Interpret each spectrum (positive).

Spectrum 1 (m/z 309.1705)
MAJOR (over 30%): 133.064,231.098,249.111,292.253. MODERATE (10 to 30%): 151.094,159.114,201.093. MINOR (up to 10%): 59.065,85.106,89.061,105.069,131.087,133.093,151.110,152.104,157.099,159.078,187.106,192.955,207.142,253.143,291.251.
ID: Best ion formula, uncertain: C17H25O5+. The call may need more than this one scan. RT = 1.2 min

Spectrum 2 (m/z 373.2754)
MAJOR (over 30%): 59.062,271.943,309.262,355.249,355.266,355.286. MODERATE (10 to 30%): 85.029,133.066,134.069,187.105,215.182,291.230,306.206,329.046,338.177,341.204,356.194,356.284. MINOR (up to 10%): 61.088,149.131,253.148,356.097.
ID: Neutral losses: H2O to 355.266. By mass alone: 85.029 C4H5O2+. RT = 1.1 min

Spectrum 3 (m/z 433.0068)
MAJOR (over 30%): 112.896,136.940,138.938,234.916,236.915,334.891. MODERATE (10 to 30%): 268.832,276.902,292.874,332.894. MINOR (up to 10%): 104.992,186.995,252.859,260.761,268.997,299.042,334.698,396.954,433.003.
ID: Likely inorganic or metal-containing ion. Estimated probability 0.80. RT = 0.4 min

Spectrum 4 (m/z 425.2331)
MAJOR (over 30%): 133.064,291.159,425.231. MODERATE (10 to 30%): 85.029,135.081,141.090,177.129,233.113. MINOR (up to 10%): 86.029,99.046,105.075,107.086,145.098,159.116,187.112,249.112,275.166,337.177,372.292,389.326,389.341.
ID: By mass alone: 135.081 C9H11O+, 107.086 C8H11+, 85.029 C4H5O2+. RT = 1.2 min

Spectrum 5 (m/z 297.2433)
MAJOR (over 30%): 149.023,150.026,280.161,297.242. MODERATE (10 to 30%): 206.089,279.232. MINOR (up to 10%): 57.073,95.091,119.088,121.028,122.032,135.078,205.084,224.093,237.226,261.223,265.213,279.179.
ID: Best ion formula, uncertain: C18H33O3+. The call may need more than this one scan. Much of the strong signal is not assigned to this ion. RT = 1.2 min

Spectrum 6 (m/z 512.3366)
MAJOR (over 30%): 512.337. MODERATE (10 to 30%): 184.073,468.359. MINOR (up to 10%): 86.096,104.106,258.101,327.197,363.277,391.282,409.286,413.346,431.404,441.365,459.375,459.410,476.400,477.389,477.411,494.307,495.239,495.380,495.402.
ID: Best ion formula, uncertain: C24H51NO8P+. RT = 1.2 min

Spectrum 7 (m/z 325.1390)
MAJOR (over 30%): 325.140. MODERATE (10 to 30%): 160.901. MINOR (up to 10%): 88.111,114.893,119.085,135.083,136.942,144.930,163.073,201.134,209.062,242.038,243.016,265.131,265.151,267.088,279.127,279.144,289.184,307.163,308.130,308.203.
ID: By mass alone: 119.085 C9H11+, 88.111 C5H14N+. RT = 0.5 min

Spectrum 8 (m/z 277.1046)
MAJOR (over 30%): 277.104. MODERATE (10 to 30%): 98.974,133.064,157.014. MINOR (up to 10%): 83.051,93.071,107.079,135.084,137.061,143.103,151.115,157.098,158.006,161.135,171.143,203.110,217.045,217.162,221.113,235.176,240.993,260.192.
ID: Best ion formula, uncertain: C13H18NaO5+. RT = 0.7 min

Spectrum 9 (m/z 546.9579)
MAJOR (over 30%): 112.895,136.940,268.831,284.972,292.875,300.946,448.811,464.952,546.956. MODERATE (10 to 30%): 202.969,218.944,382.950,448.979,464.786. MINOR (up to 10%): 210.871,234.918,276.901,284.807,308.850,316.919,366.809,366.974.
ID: Likely inorganic or metal-containing ion. Estimated probability 0.80. RT = 0.4 min

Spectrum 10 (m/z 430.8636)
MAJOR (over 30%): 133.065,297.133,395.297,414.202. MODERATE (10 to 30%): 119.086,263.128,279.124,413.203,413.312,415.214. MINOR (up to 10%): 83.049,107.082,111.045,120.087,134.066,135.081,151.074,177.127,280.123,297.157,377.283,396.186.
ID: By mass alone: 135.081 C9H11O+, 119.086 C9H11+. RT = 0.7 min

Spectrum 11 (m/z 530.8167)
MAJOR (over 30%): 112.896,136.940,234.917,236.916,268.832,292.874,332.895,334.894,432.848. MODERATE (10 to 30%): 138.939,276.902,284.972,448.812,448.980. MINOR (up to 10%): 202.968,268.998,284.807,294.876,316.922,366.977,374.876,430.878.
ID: Likely inorganic or metal-containing ion. Estimated probability 0.80. RT = 0.4 min

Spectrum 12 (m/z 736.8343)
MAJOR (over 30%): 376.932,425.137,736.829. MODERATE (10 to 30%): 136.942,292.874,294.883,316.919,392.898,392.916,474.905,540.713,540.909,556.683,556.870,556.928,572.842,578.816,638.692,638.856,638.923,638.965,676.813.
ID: Neutral losses: C2H4O2 to 676.813, H3PO4 to 638.856. RT = 0.5 min

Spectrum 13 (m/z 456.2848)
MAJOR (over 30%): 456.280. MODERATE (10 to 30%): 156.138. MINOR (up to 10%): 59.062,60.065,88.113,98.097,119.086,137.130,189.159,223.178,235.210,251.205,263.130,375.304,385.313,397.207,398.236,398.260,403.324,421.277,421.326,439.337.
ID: By mass alone: 119.086 C9H11+, 98.097 C6H12N+, 88.113 C5H14N+. RT = 1.1 min

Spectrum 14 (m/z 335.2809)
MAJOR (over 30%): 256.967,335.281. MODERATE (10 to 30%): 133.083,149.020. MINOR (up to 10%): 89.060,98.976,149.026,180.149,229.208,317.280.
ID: Best ion formula, uncertain: C18H39O5+. Another ion of the same compound would help confirm this. RT = 1.2 min

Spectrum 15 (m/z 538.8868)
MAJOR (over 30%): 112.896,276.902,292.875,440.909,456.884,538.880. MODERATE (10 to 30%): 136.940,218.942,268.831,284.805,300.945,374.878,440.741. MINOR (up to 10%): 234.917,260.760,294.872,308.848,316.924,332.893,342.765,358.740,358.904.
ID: Likely inorganic or metal-containing ion. Estimated probability 0.80. RT = 0.4 min

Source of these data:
Species: Homo sapiens
This injection: neuropathy: present; clinical group: diabetic; method: reversed-phase LC-MS positive mode QTOF; material: plasma
Study: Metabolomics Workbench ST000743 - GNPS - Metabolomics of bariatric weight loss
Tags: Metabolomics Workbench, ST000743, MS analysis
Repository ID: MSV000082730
